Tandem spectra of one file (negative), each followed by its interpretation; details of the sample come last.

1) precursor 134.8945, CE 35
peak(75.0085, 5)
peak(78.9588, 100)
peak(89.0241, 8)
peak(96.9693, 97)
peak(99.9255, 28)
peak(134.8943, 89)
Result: Likely inorganic or metal-containing ion. (p = 0.80). Retention time: 58 s.

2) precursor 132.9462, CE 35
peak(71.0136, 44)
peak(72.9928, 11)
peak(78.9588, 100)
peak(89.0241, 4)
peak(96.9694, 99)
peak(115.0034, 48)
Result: Likely inorganic or metal-containing ion. (p = 0.80) The spectrum may be mixed. Retention time: 58 s.

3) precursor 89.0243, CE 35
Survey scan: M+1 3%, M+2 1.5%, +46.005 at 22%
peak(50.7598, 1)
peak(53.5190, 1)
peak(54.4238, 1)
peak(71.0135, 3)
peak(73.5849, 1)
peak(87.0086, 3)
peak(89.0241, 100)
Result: Ion formula C3H5O3-; adduct and structure open. This scan alone may not settle the call. Retention time: 59 s.

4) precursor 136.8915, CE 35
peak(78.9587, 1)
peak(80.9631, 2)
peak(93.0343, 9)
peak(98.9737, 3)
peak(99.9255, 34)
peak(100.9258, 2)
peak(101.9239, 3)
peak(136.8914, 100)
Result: Likely inorganic or metal-containing ion. (p = 0.80). Retention time: 59 s.

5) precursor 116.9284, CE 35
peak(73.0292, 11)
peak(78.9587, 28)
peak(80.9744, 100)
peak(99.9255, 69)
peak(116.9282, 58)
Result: Likely inorganic or metal-containing ion. (p = 0.80). Retention time: 59 s.

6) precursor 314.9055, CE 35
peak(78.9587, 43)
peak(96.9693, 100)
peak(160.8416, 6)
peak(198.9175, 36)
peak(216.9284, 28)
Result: Likely inorganic or metal-containing ion. (p = 0.80). Retention time: 59 s.

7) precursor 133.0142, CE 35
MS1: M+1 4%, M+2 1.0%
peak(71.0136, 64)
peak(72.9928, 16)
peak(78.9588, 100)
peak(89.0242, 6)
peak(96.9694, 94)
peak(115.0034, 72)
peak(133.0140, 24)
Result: Ion formula C4H5O5-; adduct and structure open. Much of the strong signal is not assigned to this ion. Retention time: 60 s.

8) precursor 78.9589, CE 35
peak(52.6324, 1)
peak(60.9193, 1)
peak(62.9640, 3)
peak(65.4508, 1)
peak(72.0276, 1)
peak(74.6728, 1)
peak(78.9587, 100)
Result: Ion formula O3P-; adduct and structure open. Possibly formed in the source. Retention time: 60 s.

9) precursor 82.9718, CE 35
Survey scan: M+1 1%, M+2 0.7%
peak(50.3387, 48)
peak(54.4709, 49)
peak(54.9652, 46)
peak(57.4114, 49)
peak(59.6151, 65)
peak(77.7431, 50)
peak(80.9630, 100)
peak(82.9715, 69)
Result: Likely inorganic or metal-containing ion. This scan alone may not settle the call. (p = 0.78). Retention time: 61 s.

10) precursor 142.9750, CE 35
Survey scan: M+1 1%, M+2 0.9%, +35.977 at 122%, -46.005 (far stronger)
peak(78.9587, 100) O3P-
peak(96.9693, 77) H2O4P-
Result: Ion formula probably CH4O6P-. (p = 0.87). Retention time: 61 s.

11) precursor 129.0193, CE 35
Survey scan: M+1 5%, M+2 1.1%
peak(55.6435, 34)
peak(57.0343, 66) C3H5O-
peak(64.5952, 35)
peak(66.1336, 32)
peak(67.0187, 100) C4H3O-
peak(72.9928, 46) C2HO3-
peak(75.5145, 37)
Result: Likely formula C5H6O4 ([M-H]-, ion C5H5O4-). (p = 0.95). Retention time: 61 s.
Candidates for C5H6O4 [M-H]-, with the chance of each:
  2,3-dihydroxypent-4-ynoic acid, C#CC(O)C(O)C(=O)O, p=0.22
  2,5-dihydroxypent-3-ynoic acid, O=C(O)C(O)C#CCO, p=0.11
  not listed, p=0.67

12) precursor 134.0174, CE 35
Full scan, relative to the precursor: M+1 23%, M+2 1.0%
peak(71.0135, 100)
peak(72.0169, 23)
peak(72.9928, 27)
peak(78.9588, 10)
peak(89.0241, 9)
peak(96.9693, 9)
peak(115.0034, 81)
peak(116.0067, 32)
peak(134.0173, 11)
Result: Likely formula C4H6O5 ([M-H]-, ion C4H5O5-). The selected precursor is its M+1 isotope peak. (p = 0.80). Retention time: 62 s.

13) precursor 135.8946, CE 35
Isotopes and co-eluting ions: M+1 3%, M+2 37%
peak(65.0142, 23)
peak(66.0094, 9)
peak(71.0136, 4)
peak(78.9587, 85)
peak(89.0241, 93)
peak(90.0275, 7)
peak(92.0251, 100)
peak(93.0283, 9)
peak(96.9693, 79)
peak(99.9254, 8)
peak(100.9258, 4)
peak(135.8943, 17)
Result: Likely inorganic or metal-containing ion. This scan alone may not settle the call. (p = 0.78). Retention time: 62 s.

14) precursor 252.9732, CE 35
peak(62.9638, 19)
peak(71.0136, 18) C3H3O2-
peak(78.9587, 43) O3P-
peak(79.9571, 11)
peak(80.9744, 36) H2O3P-
peak(88.0401, 30)
peak(96.9693, 58) H2O4P-
peak(115.0034, 55) C4H3O4-
peak(124.0071, 88)
peak(127.8699, 34)
peak(128.0350, 50)
peak(133.0139, 100) C4H5O5-
peak(155.0111, 58)
peak(198.9178, 14)
Result: Likely formula C4H9O9P ([M+Na-2H]-, ion C4H7NaO9P-). Another ion of the same compound would help confirm this. (p = 0.80) The spectrum may be mixed. Retention time: 63 s.

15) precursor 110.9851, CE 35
peak(75.0085, 4)
peak(78.9587, 100) O3P- metaphosphate
Result: Likely Methyl dihydrogen phosphate, COP(=O)(O)O (CH5O4P, [M-H]-). This scan alone may not settle the call. (p = 0.77). Retention time: 63 s.
Candidates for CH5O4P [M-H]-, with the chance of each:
  Methyl dihydrogen phosphate, COP(=O)(O)O, p=0.77
  not listed, p=0.23

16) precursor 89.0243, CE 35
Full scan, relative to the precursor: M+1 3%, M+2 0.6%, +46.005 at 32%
peak(71.0135, 3) C3H3O2-
peak(87.0085, 2)
peak(89.0241, 100) C3H5O3- precursor
Result: [M-H]- of C3H6O3; best candidate, uncertain: Lactic acid, CC(O)C(=O)O. This scan alone may not settle the call. (p = 0.67). Retention time: 64 s.
Candidates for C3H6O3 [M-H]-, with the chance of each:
  Lactic acid, CC(O)C(=O)O, p=0.67
  Dihydroxyacetone, O=C(CO)CO, p=0.07
  not listed, p=0.26

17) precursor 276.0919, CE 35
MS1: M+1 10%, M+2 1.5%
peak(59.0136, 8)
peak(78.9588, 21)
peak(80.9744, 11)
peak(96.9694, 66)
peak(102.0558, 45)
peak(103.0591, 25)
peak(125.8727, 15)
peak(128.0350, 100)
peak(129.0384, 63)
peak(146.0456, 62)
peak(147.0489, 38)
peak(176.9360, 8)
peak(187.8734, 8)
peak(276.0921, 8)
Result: Ion formula C10H15N2O7-; adduct and structure open. The selected precursor is its M+1 isotope peak. Retention time: 64 s.

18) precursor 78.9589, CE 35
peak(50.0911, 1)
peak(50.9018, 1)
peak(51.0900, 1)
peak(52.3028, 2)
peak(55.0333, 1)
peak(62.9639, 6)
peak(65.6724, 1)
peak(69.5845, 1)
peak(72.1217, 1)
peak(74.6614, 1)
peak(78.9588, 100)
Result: Ion formula O3P-; adduct and structure open. Possibly formed in the source. Retention time: 66 s.

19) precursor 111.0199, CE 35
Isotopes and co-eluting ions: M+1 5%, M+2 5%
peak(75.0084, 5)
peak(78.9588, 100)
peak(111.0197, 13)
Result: Likely inorganic or metal-containing ion. (p = 0.80). Retention time: 66 s.

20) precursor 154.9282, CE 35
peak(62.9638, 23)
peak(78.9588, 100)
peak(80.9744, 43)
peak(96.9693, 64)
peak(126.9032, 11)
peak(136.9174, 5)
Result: Likely inorganic or metal-containing ion. (p = 0.80). Retention time: 67 s.

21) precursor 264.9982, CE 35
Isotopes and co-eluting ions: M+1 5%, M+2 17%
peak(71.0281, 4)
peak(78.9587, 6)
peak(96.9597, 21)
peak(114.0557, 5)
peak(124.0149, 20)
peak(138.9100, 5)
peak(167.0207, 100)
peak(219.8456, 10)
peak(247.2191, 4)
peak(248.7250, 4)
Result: Neutral losses: H3PO4 to 167.0207. Ranked ion formulas (unconfirmed): C5H6N4O7P-, score 0.53. If right, neutral C5H7N4O7P, [M-H]-. If C5H6N4O7P-: assigned ions: 167.0207 C5H3N4O3-, 124.0149 C4H2N3O2-, 78.9587 O3P-. Retention time: 68 s.

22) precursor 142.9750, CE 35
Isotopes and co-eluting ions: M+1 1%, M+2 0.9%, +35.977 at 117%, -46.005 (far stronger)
peak(78.9588, 100) O3P-
peak(96.9694, 74) H2O4P-
Result: Ion formula probably CH4O6P-. (p = 0.87). Retention time: 68 s.

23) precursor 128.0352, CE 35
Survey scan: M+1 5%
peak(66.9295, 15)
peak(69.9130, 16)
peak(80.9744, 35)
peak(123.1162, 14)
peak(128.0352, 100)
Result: Ion formula probably C5H6NO3-. Possibly formed in the source. Retention time: 70 s.

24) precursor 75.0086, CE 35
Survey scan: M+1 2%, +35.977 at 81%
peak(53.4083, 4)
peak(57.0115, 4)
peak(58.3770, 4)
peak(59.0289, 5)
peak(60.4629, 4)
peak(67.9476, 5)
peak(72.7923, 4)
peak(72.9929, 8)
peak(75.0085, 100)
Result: Ion formula probably C2H3O3-. Retention time: 70 s.

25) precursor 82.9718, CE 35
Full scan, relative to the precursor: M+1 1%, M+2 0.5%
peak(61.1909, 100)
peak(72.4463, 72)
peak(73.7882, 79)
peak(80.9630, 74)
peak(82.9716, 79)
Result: Likely inorganic or metal-containing ion. This scan alone may not settle the call. (p = 0.78). Retention time: 71 s.

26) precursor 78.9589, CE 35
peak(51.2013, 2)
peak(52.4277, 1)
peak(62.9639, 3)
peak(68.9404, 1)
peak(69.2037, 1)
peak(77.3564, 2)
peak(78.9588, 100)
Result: Ion formula O3P-; adduct and structure open. Possibly formed in the source. Retention time: 71 s.

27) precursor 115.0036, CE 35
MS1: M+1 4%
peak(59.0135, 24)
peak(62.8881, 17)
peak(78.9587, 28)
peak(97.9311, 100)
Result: Ion formula probably C4H3O4-. Much of the strong signal is not assigned to this ion. Retention time: 71 s.

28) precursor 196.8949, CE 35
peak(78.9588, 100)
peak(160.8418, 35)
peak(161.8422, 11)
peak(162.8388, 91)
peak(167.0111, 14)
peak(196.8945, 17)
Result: Likely inorganic or metal-containing ion. (p = 0.80) The spectrum may be mixed. Retention time: 72 s.

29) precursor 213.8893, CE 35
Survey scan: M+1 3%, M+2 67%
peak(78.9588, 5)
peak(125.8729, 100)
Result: Likely inorganic or metal-containing ion. (p = 0.80). Retention time: 73 s.

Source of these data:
Organism or sample type: Homo sapiens
Mass spectrometer: Thermo Fusion Tribrid Orbitrap
Run details: treatment: before FMT-AID; clinical group: ulcerative colitis; material: colon biopsy; sample source: Biopsy; factor: Pre-FMT; chromatography: Reversed phase; ACQUITY UPLC CSH C18 (100 x 1 mm, 1.7 um)
Data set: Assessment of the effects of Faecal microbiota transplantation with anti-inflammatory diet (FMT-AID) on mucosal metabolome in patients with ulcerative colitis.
